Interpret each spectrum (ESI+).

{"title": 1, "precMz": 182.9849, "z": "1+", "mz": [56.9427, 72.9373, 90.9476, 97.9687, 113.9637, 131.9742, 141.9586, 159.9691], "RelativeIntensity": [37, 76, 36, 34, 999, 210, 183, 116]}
Reads as inorganic or metal-containing ion. Eluted at 4.5 min.

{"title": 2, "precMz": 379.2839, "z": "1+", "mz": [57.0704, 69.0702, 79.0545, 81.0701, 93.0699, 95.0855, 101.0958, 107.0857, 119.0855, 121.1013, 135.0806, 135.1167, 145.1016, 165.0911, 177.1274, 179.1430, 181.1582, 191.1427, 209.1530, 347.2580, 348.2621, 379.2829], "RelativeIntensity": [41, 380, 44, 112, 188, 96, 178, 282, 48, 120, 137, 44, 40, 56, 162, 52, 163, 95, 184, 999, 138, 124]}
C23H39O4+; most likely C23H38O4 as [M+H]+. No structure assigned. Eluted at 4.5 min.
Peaks:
379.2829: C23H39O4+ (precursor)
347.2580: C22H35O3+ loss of CH4O
209.1530: C13H21O2+ loss of C10H18O2
191.1427: C13H19O+ loss of C10H20O3
181.1582: C12H21O+ loss of C11H18O3
179.1430: C12H19O+
177.1274: C12H17O+
165.0911: C10H13O2+
145.1016: C11H13+
135.1167: C10H15+
135.0806: C9H11O+
121.1013: C9H13+
119.0855: C9H11+
107.0857: C8H11+
101.0958: C6H13O+
95.0855: C7H11+
93.0699: C7H9+
81.0701: C6H9+
79.0545: C6H7+
69.0702: C5H9+
57.0704: C4H9+

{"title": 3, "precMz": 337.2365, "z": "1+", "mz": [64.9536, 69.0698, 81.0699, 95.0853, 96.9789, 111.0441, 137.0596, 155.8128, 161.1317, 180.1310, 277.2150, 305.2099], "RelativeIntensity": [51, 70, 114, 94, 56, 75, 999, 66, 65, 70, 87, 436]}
C20H33O4+; most likely C20H32O4 as [M+H]+. No structure assigned. Eluted at 4.6 min.
Peaks:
305.2099: C19H29O3+ loss of CH4O
277.2150: C18H29O2+ loss of C2H4O2
161.1317: C12H17+ loss of C8H16O4
137.0596: C8H9O2+
111.0441: C6H7O2+
95.0853: C7H11+
81.0699: C6H9+
69.0698: C5H9+
Structure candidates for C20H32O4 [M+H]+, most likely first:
(4-hydroxy-3-methoxyphenyl)methyl dodecanoate, CCCCCCCCCCCC(=O)OCc1ccc(O)c(OC)c1 0.09
2-(3,4-dihydroxyphenyl)ethyl dodecanoate, CCCCCCCCCCCC(=O)OCCc1ccc(O)c(O)c1 0.06
none of these 0.85

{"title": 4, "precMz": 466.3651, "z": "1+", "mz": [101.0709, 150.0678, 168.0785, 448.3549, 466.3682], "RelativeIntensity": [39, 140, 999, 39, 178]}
Best ion formula, uncertain: C24H53NO5P+. Eluted at 4.6 min.
Peaks:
466.3682: C24H53NO5P+ (precursor)
168.0785: C5H15NO3P+

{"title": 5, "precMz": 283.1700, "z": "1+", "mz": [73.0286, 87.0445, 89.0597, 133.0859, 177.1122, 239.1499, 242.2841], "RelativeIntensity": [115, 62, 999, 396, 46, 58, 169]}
Fragments with one fitting formula: 89.0597 C4H9O2+, 87.0445 C4H7O2+, 73.0286 C3H5O2+. Eluted at 4.6 min.

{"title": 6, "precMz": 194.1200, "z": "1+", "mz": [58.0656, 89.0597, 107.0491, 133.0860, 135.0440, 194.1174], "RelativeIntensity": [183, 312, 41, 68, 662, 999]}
C11H16NO2+; most likely C11H15NO2 as [M+H]+. No structure assigned. Eluted at 4.7 min.
Peaks:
194.1174: C11H16NO2+ (precursor)
135.0440: C8H7O2+ loss of C3H9N
107.0491: C7H7O+ loss of C4H9NO
58.0656: C3H8N+ loss of C8H8O2
Structure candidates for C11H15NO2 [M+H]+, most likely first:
Butyl 4-aminobenzoate, CCCCOC(=O)c1ccc(N)cc1 0.20
pentyl pyridine-4-carboxylate, CCCCCOC(=O)c1ccncc1 0.04
none of these 0.76

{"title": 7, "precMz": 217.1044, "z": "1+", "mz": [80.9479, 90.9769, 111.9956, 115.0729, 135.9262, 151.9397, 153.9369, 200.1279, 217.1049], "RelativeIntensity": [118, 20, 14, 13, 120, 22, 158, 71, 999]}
Reads as inorganic or metal-containing ion. Eluted at 4.7 min.

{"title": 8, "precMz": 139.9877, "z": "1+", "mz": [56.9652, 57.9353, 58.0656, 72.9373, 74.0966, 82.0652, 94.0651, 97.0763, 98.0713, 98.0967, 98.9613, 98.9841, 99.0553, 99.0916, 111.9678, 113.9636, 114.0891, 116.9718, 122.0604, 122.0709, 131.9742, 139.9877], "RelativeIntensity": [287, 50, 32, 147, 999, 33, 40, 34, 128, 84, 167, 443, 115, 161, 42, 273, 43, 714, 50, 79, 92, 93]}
Reads as inorganic or metal-containing ion. Eluted at 4.8 min.

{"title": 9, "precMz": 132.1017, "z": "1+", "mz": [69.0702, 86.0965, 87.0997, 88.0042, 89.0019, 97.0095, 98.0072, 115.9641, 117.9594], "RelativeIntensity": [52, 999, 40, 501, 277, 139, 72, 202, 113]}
C6H14NO2+; most likely C6H13NO2 as [M+H]+. No structure assigned. Much of the strong signal is not assigned to this ion. Eluted at 4.8 min.

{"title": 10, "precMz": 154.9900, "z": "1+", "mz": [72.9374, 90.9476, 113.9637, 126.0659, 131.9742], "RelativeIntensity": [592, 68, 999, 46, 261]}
Reads as inorganic or metal-containing ion. Eluted at 4.8 min.

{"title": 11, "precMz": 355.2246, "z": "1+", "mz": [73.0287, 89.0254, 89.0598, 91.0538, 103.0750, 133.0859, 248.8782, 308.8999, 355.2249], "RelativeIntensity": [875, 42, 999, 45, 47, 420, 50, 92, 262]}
Best ion formula, uncertain: C23H31O3+. This scan alone may not settle the call. Eluted at 4.9 min.
Peaks:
355.2249: C23H31O3+ (precursor)
103.0750: C5H11O2+
91.0538: C7H7+
73.0287: C3H5O2+

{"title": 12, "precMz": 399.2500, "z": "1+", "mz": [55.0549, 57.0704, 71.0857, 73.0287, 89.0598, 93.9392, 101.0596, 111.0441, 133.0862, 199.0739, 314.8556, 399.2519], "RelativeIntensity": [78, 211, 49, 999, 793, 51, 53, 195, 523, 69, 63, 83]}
Likely Tri(butoxyethyl)phosphate, CCCCOCCOP(=O)(OCCOCCCC)OCCOCCCC (C18H39O7P, [M+H]+). Eluted at 4.9 min.
Peaks:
399.2519: C18H40O7P+ (precursor)
199.0739: C6H16O5P+
133.0862: C6H13O3+
111.0441: C6H7O2+
101.0596: C5H9O2+
89.0598: C4H9O2+
73.0287: C3H5O2+
71.0857: C5H11+
57.0704: C4H9+
55.0549: C4H7+
Structure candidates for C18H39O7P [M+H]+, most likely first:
Tri(butoxyethyl)phosphate, CCCCOCCOP(=O)(OCCOCCCC)OCCOCCCC 0.82
none of these 0.18

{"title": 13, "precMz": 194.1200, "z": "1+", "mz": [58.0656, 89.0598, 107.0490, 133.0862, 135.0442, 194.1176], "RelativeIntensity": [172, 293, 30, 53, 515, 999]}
C11H16NO2+; most likely C11H15NO2 as [M+H]+. No structure assigned. Eluted at 4.9 min.
Peaks:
194.1176: C11H16NO2+ (precursor)
135.0442: C8H7O2+ loss of C3H9N
107.0490: C7H7O+ loss of C4H9NO
58.0656: C3H8N+ loss of C8H8O2
Structure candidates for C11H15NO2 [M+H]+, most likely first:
Butyl 4-aminobenzoate, CCCCOC(=O)c1ccc(N)cc1 0.20
pentyl pyridine-4-carboxylate, CCCCCOC(=O)c1ccncc1 0.04
none of these 0.76

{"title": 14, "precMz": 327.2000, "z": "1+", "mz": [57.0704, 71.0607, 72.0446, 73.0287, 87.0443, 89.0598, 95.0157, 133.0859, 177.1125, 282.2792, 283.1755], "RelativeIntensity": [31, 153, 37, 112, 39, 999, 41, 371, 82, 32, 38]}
Likely heptaethylene glycol, OCCOCCOCCOCCOCCOCCOCCO (C14H30O8, [M+H]+). Likely class: Organooxygen compounds. Eluted at 4.9 min.
Peaks:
177.1125: C8H17O4+ loss of C6H14O4
133.0859: C6H13O3+ loss of C8H18O5
89.0598: C4H9O2+
73.0287: C3H5O2+
Structure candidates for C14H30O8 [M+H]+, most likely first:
heptaethylene glycol, OCCOCCOCCOCCOCCOCCOCCO 0.73
none of these 0.27

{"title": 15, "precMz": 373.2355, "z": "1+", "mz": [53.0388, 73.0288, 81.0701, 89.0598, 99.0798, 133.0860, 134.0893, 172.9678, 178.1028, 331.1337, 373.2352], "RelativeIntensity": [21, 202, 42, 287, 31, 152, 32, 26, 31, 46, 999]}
Best ion formula, uncertain: C23H33O4+. This scan alone may not settle the call. Eluted at 4.9 min.
Peaks:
373.2352: C23H33O4+ (precursor)
99.0798: C6H11O+
81.0701: C6H9+
73.0288: C3H5O2+
53.0388: C4H5+

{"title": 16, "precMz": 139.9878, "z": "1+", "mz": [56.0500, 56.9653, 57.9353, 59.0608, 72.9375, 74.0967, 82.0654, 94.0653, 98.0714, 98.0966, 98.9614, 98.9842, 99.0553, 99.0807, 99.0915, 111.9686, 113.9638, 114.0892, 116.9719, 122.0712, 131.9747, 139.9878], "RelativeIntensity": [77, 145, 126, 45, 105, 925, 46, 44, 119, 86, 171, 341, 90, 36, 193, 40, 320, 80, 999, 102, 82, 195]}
Reads as inorganic or metal-containing ion. This scan alone may not settle the call. Eluted at 4.9 min.

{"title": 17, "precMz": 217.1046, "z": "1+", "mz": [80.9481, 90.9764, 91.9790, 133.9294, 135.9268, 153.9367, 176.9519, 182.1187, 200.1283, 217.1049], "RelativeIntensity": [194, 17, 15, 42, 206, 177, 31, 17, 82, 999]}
Reads as inorganic or metal-containing ion. Eluted at 5.0 min.

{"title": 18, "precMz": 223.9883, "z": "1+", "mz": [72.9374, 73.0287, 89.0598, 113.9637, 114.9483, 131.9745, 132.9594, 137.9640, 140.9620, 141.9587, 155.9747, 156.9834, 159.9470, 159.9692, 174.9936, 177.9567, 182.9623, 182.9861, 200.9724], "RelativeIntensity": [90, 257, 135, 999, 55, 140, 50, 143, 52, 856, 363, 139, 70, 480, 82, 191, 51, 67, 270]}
Reads as inorganic or metal-containing ion. Eluted at 5.0 min.

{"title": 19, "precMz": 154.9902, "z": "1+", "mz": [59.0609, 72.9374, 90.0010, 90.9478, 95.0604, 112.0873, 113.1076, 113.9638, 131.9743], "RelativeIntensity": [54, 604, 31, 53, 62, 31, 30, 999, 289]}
Reads as inorganic or metal-containing ion. Eluted at 5.0 min.

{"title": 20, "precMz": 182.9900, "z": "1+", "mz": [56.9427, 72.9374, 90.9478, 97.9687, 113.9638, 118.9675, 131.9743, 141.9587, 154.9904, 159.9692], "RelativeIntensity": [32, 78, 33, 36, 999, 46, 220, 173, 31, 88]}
Reads as inorganic or metal-containing ion. Eluted at 5.0 min.

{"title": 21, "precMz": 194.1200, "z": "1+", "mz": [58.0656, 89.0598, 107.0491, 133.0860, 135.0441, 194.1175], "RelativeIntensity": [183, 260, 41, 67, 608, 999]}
C11H16NO2+; most likely C11H15NO2 as [M+H]+. No structure assigned. Eluted at 5.1 min.
Peaks:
194.1175: C11H16NO2+ (precursor)
135.0441: C8H7O2+ loss of C3H9N
107.0491: C7H7O+ loss of C4H9NO
58.0656: C3H8N+ loss of C8H8O2
Structure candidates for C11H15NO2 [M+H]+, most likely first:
Butyl 4-aminobenzoate, CCCCOC(=O)c1ccc(N)cc1 0.20
pentyl pyridine-4-carboxylate, CCCCCOC(=O)c1ccncc1 0.04
none of these 0.76

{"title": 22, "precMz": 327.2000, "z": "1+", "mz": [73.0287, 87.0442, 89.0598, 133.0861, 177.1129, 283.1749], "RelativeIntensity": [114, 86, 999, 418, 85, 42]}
Likely heptaethylene glycol, OCCOCCOCCOCCOCCOCCOCCO (C14H30O8, [M+H]+). Likely class: Organooxygen compounds. Eluted at 5.1 min.
Peaks:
283.1749: C12H27O7+ loss of C2H4O
177.1129: C8H17O4+ loss of C6H14O4
133.0861: C6H13O3+ loss of C8H18O5
89.0598: C4H9O2+
87.0442: C4H7O2+
73.0287: C3H5O2+
Structure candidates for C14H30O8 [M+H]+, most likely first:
heptaethylene glycol, OCCOCCOCCOCCOCCOCCOCCO 0.74
none of these 0.26

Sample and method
Source given for the study: environmental samples
MS platform: Q Exactive
Preparation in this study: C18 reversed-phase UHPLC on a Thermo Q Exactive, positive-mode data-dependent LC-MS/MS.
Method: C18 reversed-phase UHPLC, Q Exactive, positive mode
Dataset: EMP 500 Metabolomics
